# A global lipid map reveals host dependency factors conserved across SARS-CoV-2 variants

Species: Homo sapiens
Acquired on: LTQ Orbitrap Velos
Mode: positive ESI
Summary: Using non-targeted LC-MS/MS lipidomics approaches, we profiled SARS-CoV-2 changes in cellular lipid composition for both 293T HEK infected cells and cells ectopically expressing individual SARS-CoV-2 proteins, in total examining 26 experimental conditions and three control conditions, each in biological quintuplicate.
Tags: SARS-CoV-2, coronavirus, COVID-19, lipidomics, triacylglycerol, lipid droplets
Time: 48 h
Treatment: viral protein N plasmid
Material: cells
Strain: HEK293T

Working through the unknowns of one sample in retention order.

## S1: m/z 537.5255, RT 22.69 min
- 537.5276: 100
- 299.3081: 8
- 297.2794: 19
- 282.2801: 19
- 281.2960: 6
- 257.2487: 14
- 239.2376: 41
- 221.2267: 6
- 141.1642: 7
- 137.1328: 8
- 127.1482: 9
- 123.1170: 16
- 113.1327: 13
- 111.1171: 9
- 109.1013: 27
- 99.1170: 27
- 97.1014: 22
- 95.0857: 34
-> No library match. Candidate ion formulas, none certain: C35H69O3+ 0.78. The first would be C35H68O3 as [M+H]+. If C35H69O3+: peaks explained: 297.2794 C19H37O2+, 257.2487 C16H33O2+, 239.2376 C16H31O+, 221.2267 C16H29+, 141.1642 C10H21+, 137.1328 C10H17+, 127.1482 C9H19+, 123.1170 C9H15+, 113.1327 C8H17+, 111.1171 C8H15+, 109.1013 C8H13+, 99.1170 C7H15+, 97.1014 C7H13+, 95.0857 C7H11+.

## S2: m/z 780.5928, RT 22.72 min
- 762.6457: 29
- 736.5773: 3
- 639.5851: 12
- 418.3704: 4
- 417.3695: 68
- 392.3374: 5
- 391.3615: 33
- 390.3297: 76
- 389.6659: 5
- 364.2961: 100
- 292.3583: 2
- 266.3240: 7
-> Ion formula probably C45H83NO7P+. This scan alone may not settle the call.

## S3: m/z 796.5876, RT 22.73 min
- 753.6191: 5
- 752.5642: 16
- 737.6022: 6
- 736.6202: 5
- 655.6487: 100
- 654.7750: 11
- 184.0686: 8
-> Ion formula probably C45H83NO8P+. Much of the strong signal is not assigned to this ion.

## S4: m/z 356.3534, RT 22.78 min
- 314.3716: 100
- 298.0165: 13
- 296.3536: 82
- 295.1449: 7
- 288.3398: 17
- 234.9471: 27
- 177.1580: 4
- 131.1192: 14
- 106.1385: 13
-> Ion formula probably C22H46NO2+. Much of the strong signal is not assigned to this ion.

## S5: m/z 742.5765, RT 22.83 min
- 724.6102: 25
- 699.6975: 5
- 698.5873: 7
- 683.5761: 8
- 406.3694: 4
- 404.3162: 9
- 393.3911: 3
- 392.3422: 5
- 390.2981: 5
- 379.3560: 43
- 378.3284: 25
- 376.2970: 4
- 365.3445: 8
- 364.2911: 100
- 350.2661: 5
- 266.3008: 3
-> A weak lead: PE 37:1, C42H82NO8P, [M+H-H2O]+. This scan alone may not settle the call. Estimated probability 0.66.
Assigned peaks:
m/z 404.3162 C25H42NO3+
m/z 683.5761 C41H80O5P+ (loss of CHNO2)
m/z 698.5873 C41H81NO5P+ (loss of CO2)

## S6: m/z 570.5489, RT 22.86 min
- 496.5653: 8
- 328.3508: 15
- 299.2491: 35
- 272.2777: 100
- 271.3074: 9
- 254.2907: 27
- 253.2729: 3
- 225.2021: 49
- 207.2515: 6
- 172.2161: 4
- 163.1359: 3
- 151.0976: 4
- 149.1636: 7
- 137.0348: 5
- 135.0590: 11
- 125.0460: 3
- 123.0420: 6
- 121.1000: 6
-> Ion formula probably C35H72NO4+. This scan alone may not settle the call. Much of the strong signal is not assigned to this ion.

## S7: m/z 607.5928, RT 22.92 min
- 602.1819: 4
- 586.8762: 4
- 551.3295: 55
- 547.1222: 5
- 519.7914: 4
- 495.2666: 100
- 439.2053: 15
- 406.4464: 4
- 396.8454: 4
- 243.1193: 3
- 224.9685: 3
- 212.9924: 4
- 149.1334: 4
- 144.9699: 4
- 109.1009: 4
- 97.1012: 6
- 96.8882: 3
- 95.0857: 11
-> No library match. No formula scored well. Low-mass fragments fit 97.1012 C7H13+, 95.0857 C7H11+.

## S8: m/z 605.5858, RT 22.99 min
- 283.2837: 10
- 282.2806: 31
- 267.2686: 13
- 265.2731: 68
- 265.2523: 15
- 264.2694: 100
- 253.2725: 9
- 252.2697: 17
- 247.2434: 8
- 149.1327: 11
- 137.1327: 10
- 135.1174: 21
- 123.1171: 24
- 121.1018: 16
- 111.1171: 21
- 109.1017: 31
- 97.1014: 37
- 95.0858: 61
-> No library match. No formula scored well. Low-mass fragments fit 149.1327 C11H17+, 137.1327 C10H17+, 135.1174 C10H15+, 123.1171 C9H15+, 121.1018 C9H13+, 111.1171 C8H15+, 109.1017 C8H13+, 97.1014 C7H13+, 95.0858 C7H11+.

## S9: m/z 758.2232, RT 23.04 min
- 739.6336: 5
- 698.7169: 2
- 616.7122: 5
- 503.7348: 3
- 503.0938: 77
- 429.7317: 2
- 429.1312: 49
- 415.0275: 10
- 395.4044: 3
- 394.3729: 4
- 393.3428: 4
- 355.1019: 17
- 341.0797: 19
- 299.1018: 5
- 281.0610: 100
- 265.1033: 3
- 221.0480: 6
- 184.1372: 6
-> Reads as siloxane background ion. This scan alone may not settle the call. Estimated probability 0.93.

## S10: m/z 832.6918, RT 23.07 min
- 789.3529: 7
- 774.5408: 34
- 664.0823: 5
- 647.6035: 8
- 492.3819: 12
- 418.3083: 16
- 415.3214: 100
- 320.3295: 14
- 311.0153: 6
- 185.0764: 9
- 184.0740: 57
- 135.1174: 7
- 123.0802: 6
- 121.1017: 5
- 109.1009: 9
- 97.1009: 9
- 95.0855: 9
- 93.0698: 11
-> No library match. No formula scored well. Low-mass fragments fit 135.1174 C10H15+, 121.1017 C9H13+, 109.1009 C8H13+, 97.1009 C7H13+, 95.0855 C7H11+, 93.0698 C7H9+.

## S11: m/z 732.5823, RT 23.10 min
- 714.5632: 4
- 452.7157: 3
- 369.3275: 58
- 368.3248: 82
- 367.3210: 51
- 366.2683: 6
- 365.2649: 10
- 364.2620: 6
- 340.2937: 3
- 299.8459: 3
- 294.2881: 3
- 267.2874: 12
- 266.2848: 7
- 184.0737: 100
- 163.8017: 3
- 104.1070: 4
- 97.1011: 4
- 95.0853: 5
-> Ion formula probably C41H81NO7P+. What was isolated is the M+2 isotope of that ion.

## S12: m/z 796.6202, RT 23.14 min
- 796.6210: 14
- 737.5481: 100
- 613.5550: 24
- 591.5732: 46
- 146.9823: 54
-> Ion formula probably C44H88NNaO7P+. Estimated probability 0.80.
Assigned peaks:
m/z 146.9823 C2H5NaO4P+
m/z 591.5732 C39H75O3+
m/z 737.5481 C41H79NaO7P+ (loss of C3H9N)
m/z 796.6210 C44H88NNaO7P+ precursor

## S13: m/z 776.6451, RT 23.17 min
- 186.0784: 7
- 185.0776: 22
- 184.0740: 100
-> Likely the lipid PC O-36:1 (C44H88NO7P, [M+H]+). What was isolated is the M+2 isotope of that ion. Estimated probability 0.79.

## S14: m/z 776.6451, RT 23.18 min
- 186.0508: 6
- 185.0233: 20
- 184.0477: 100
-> Ion formula probably C44H89NO7P+. What was isolated is the M+2 isotope of that ion.

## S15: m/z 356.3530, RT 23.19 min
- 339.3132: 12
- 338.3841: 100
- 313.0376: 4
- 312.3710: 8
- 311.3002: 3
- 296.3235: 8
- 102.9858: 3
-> Composition C22H46NO2+; not identified further. This scan alone may not settle the call. Much of the strong signal is not assigned to this ion.

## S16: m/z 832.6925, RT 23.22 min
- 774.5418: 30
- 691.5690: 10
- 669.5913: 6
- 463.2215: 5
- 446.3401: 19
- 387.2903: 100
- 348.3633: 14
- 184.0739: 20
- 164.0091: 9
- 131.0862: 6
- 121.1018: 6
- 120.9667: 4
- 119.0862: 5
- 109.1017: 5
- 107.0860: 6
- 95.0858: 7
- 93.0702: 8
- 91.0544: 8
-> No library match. No formula scored well. Low-mass fragments fit 131.0862 C10H11+, 121.1018 C9H13+, 107.0860 C8H11+, 95.0858 C7H11+, 93.0702 C7H9+, 91.0544 C7H7+.

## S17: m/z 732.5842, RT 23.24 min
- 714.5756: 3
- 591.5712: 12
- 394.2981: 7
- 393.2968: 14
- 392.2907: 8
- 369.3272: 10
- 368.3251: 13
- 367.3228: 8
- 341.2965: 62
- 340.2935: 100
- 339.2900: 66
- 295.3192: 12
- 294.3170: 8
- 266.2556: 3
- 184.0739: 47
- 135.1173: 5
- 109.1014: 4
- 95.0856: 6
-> Ion formula probably C41H81NO7P+. What was isolated is the M+2 isotope of that ion. Estimated probability 0.67.

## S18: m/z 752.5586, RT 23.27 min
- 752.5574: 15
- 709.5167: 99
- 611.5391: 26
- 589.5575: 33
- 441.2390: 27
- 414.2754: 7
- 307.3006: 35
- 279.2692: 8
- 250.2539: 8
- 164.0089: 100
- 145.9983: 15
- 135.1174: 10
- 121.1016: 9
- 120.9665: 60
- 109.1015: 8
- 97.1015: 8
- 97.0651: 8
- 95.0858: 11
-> Ion formula probably C41H80NNaO7P+. This scan alone may not settle the call. Estimated probability 0.72.
Assigned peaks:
m/z 95.0858 C7H11+
m/z 97.0651 C6H9O+
m/z 97.1015 C7H13+
m/z 109.1015 C8H13+
m/z 121.1016 C9H13+
m/z 135.1174 C10H15+
m/z 145.9983 C2H6NNaO3P+
m/z 164.0089 C2H8NNaO4P+
m/z 250.2539 C17H32N+
m/z 279.2692 C19H35O+
m/z 307.3006 C21H39O+
m/z 414.2754 C20H42NNaO4P+
m/z 441.2390 C21H39NaO6P+
m/z 589.5575 C39H73O3+
m/z 611.5391 C39H72NaO3+
m/z 709.5167 C39H75NaO7P+ (loss of C2H5N)
m/z 752.5574 C41H80NNaO7P+ precursor

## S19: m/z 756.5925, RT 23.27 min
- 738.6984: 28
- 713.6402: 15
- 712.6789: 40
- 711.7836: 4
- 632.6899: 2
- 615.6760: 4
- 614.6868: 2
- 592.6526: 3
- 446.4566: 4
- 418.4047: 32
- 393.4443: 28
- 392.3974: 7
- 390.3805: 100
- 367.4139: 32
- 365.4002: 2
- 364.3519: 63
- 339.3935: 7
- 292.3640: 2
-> Composition C43H83NO7P+; not identified further. This scan alone may not settle the call. Much of the strong signal is not assigned to this ion.

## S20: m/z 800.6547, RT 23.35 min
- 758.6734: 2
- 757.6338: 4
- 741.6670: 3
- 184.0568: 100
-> Ion formula probably C46H91NO7P+.

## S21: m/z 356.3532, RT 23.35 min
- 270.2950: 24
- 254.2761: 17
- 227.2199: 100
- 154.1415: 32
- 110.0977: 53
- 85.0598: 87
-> C22H46NO2+; most likely C22H45NO2 as [M+H]+. No structure assigned. Much of the strong signal is not assigned to this ion.

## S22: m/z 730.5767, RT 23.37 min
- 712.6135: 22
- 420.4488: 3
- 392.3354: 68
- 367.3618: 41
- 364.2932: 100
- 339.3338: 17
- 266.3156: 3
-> Ion formula probably C41H81NO7P+. This scan alone may not settle the call. Much of the strong signal is not assigned to this ion.

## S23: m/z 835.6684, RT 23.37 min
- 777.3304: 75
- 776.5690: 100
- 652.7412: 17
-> Composition C47H93N2NaO6P+; not identified further. This scan alone may not settle the call. Much of the strong signal is not assigned to this ion.

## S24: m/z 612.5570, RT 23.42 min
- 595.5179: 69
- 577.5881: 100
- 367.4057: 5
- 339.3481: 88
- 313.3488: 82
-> Ion formula probably C37H74NO5+.

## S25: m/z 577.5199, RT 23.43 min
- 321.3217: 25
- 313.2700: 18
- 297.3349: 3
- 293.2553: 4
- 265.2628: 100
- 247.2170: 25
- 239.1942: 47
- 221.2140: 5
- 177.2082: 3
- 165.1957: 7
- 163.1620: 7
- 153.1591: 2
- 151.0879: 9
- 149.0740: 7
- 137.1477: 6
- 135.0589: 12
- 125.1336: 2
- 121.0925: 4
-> Composition C37H69O4+; not identified further. This scan alone may not settle the call. Much of the strong signal is not assigned to this ion.
